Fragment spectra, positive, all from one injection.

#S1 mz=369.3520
# Vs, > 50 %
99.044; 127.039
# S, 15–50 %
57.070 [C4H9+]; 71.086 [C5H11+]; 81.070 [C6H9+]; 95.086 [C7H11+]; 109.101 [C8H13+]; 135.117 [C10H15+]; 147.117 [C11H15+]; 161.133 [C12H17+]; 175.148 [C13H19+]; 369.352 [C27H45+ (precursor)]
# M, 4–15 %
83.086 [C6H11+]; 97.101 [C7H13+]; 123.117 [C9H15+]; 129.055; 133.101 [C10H13+]; 149.133 [C11H17+]
What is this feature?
Likely formula C27H48O2 ([M+H-2H2O]+, ion C27H45+). Observed at 7.1 min.
Ranked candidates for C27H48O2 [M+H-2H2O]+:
- 5beta-cholestane-3alpha,7alpha-diol, CC(C)CCCC(C)C1CCC2C3C(O)CC4CC(O)CCC4(C)C3CCC12C (0.04)
- CC(C)CCCC(C)C1CCC2C3CCC4CC(O)CC(O)C4(C)C3CCC12C (0.03)
- 5-beta-cholestan-3-beta,6-beta-diol, CC(C)CCCC(C)C1CCC2C3CC(O)C4CC(O)CCC4(C)C3CCC12C (0.03)
- other (0.90)

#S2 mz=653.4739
# Vs, > 50 %
292.155 [C16H22NO4+]
# S, 15–50 %
201.128 [C14H17O+]; 228.139 [C15H18NO+]; 246.149 [C15H20NO2+]; 247.133 [C15H19O3+]; 256.133 [C16H18NO2+]; 274.144 [C16H20NO3+]; 293.158; 310.165 [C16H24NO5+]; 334.165 [C18H24NO5+]
# M, 4–15 %
57.070 [C4H9+]; 71.086 [C5H11+]; 145.065 [C10H9O+]; 173.060 [C11H9O2+]; 187.075 [C12H11O2+]; 219.138 [C14H19O2+]; 229.123 [C15H17O2+]; 275.148
What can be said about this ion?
Best ion formula, uncertain: C36H65N2O8+. Observed at 7.2 min.

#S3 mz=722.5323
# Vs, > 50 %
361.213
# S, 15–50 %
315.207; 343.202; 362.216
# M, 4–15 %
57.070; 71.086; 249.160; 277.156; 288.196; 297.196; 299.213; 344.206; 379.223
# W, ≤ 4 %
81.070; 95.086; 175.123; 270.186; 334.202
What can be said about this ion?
Fragments with one fitting formula: 71.086 C5H11+, 57.070 C4H9+. Ranked ion formulas (unconfirmed): C40H72N3O8+ (92% of fragment height). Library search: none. Observed at 7.1 min.

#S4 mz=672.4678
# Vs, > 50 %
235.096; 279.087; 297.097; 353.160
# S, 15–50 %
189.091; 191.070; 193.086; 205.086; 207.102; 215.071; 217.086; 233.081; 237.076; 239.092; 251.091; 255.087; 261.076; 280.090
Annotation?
Formula: undetermined. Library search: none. Observed at 7.2 min.

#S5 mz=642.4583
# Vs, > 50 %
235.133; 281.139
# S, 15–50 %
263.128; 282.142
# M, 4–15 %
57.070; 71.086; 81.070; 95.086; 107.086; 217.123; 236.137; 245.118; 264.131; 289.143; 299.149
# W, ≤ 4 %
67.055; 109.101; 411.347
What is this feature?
Fragments with one fitting formula: 95.086 C7H11+, 71.086 C5H11+, 57.070 C4H9+. Formula: undetermined. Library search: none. Observed at 7.1 min.

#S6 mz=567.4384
# Vs, > 50 %
248.128 [C14H18NO3+]; 266.139 [C14H20NO4+]
# S, 15–50 %
202.123 [C13H16NO+]
# M, 4–15 %
57.070 [C4H9+]; 71.086 [C5H11+]; 119.049 [C8H7O+]; 147.117 [C11H15+]; 174.128 [C12H16N+]; 175.112 [C12H15O+]; 203.107 [C13H15O2+]; 203.126; 220.133 [C13H18NO2+]; 221.117 [C13H17O3+]; 230.118 [C14H16NO2+]; 249.132; 267.142; 378.264 [C22H36NO4+]
# W, ≤ 4 %
157.101
Annotation?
Best ion formula, uncertain: C32H59N2O6+. Observed at 7.2 min.

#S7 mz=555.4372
# Vs, > 50 %
236.128 [C13H18NO3+]; 254.139 [C13H20NO4+]
# S, 15–50 %
190.123 [C12H16NO+]; 208.133 [C12H18NO2+]
# M, 4–15 %
57.070 [C4H9+]; 71.086 [C5H11+]; 107.049 [C7H7O+]; 145.101 [C11H13+]; 162.128 [C11H16N+]; 163.112 [C11H15O+]; 181.122 [C11H17O2+]; 191.107 [C12H15O2+]; 209.117 [C12H17O3+]; 218.118 [C13H16NO2+]; 237.132; 255.142; 366.264 [C21H36NO4+]
# W, ≤ 4 %
121.101
Which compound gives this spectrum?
Best ion formula, uncertain: C31H59N2O6+. Observed at 7.1 min.

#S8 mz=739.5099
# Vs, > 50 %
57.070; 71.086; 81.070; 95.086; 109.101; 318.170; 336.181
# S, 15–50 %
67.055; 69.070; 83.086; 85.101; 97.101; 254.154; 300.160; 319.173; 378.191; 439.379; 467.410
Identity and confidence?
Fragments with one fitting formula: 109.101 C8H13+, 97.101 C7H13+, 95.086 C7H11+, 85.101 C6H13+, 83.086 C6H11+, 81.070 C6H9+, 71.086 C5H11+, 69.070 C5H9+, 67.055 C5H7+, 57.070 C4H9+. Ranked ion formulas (unconfirmed): C40H71N2O10+ (97% of fragment height). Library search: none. Observed at 7.1 min.

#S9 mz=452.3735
# Vs, > 50 %
210.113 [C11H16NO3+]; 228.123 [C11H18NO4+]
# S, 15–50 %
57.070 [C4H9+]; 71.086 [C5H11+]; 89.060; 136.112 [C9H14N+]; 150.092 [C9H12NO+]; 164.107 [C10H14NO+]; 182.118 [C10H16NO2+]; 239.149
# M, 4–15 %
109.101 [C8H13+]; 133.086; 137.115; 155.107 [C9H15O2+]; 168.102 [C9H14NO2+]; 192.102 [C11H14NO2+]; 200.128 [C10H18NO3+]; 211.116
Best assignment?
Best ion formula, uncertain: C27H50NO4+. Likely class: Fatty Acyls. Observed at 7.1 min.

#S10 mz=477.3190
# Vs, > 50 %
153.055 [C8H9O3+]; 171.065 [C8H11O4+]; 477.319 [C26H46NaO6+ (precursor)]
# S, 15–50 %
125.060 [C7H9O2+]; 311.294 [C20H39O2+]; 365.193 [C18H30NaO6+]
# M, 4–15 %
57.070 [C4H9+]; 71.086 [C5H11+]; 81.070 [C6H9+]; 107.049 [C7H7O+]; 129.091 [C7H13O2+]; 135.044 [C8H7O2+]; 154.058; 172.069; 190.123; 236.128; 254.139; 305.173 [C16H26NaO4+]
Annotation?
Best ion formula, uncertain: C26H46NaO6+. Observed at 7.1 min.

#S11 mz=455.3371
# Vs, > 50 %
171.065 [C8H11O4+]
# S, 15–50 %
97.029 [C5H5O2+]; 125.060 [C7H9O2+]; 153.055 [C8H9O3+]
# M, 4–15 %
57.070 [C4H9+]; 71.086 [C5H11+]; 79.054 [C6H7+]; 81.070 [C6H9+]; 91.893; 97.065 [C6H9O+]; 169.050 [C8H9O4+]; 172.069; 264.269; 323.295 [C21H39O2+]
# W, ≤ 4 %
107.049; 109.065; 154.058; 183.065
Best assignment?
Best ion formula, uncertain: C26H47O6+. Another ion of the same compound would help confirm this. Observed at 7.1 min.

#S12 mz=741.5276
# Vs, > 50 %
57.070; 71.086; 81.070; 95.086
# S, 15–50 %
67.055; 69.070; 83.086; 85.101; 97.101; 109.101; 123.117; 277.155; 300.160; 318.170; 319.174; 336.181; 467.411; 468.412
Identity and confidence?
Tentatively the lipid PE 36:4 (C41H74NO8P, [M+H]+). What was isolated is the M+1 isotope of that ion. Observed at 7.1 min.

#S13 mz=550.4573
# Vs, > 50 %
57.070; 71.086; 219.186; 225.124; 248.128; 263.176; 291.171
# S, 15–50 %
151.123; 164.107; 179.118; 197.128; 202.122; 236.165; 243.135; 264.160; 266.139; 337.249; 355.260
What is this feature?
Fragments with one fitting formula: 164.107 C10H14NO+, 151.123 C9H15N2+, 71.086 C5H11+, 57.070 C4H9+. Ranked ion formulas (unconfirmed): C32H60N3O4+ (100% of fragment height). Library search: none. Observed at 7.1 min.

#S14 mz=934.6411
# Vs, > 50 %
163.112 [C11H15O+]; 219.175 [C15H23O+]; 415.175 [C23H27O7+]
# S, 15–50 %
83.049 [C5H7O+]; 107.049 [C7H7O+]; 149.060 [C9H9O2+]; 220.178; 416.179; 471.238 [C27H35O7+]; 527.301 [C31H43O7+]
# M, 4–15 %
159.080 [C11H11O+]; 164.115; 205.122 [C13H17O2+]; 219.102 [C13H15O3+]; 259.169 [C17H23O2+]; 267.123 [C14H19O5+]; 472.241; 528.303
What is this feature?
[M+NH4]+ of C56H84O10; best candidate, uncertain: CC(C)(C)c1cc(CCC(=O)OCC(CO)(COC(=O)CCc2cc(C(C)(C)C)c(O)c(C(C)(C)C)c2)COC(=O)CCc2cc(C(C)(C)C)c(O)c(C(C)(C)C)c2)cc(C(C)(C)C)c1O. Observed at 7.1 min.
Ranked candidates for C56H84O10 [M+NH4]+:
- CC(C)(C)c1cc(CCC(=O)OCC(CO)(COC(=O)CCc2cc(C(C)(C)C)c(O)c(C(C)(C)C)c2)COC(=O)CCc2cc(C(C)(C)C)c(O)c(C(C)(C)C)c2)cc(C(C)(C)C)c1O (0.68)
- other (0.32)

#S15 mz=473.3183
# Vs, > 50 %
171.065; 305.130 [C17H22O3P+]; 361.193 [C21H30O3P+]
# S, 15–50 %
57.070 [C4H9+]; 153.055; 249.068 [C13H14O3P+]; 362.196; 417.256 [C25H38O3P+]
# M, 4–15 %
71.086 [C5H11+]; 97.029; 97.065; 125.060; 172.069; 250.071; 306.134; 323.295; 418.259
# W, ≤ 4 %
81.070
What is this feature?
Best ion formula, uncertain: C29H46O3P+. Observed at 7.2 min.
Ranked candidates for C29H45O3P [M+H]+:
- CC(C)(C)c1ccc(OP(C)(=O)Oc2ccc(C(C)(C)C)cc2C(C)(C)C)c(C(C)(C)C)c1 (0.15)
- bis(2,4-ditert-butylphenyl) methyl phosphite, COP(Oc1ccc(C(C)(C)C)cc1C(C)(C)C)Oc1ccc(C(C)(C)C)cc1C(C)(C)C (0.14)
- Cc1cc(C(C)(C)C)c(OP(O)Oc2ccc(C(C)(C)C)cc2C(C)(C)C)c(C(C)(C)C)c1 (0.05)
- other (0.66)

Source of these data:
Organism: Mus musculus
Mass spectrometer: Q Exactive
Preparation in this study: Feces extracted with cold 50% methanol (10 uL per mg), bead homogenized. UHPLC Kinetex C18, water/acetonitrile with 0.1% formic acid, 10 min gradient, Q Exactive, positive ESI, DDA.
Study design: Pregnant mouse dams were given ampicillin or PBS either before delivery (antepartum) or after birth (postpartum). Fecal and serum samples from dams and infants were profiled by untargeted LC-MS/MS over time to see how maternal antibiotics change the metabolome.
Method: C18 positive mode DDA Q Exactive
Data set: Maternal Infant Mouse Antibiotics
MassIVE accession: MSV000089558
